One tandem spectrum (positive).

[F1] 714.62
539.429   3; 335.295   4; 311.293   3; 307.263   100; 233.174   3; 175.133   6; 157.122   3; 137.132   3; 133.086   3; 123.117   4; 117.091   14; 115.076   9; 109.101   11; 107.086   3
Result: By mass alone: 117.091 C6H13O2+, 115.076 C6H11O2+, 109.101 C8H13+. Formula: undetermined. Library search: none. It comes off at 548 s.

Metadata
Listed for the study as a whole: Homo sapiens, Felis catus
Instrument: qExactive
Extract: 70% methanol swab extract
Method: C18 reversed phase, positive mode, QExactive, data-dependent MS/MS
Title: Fermentation Festival Samples GNPS
Accession: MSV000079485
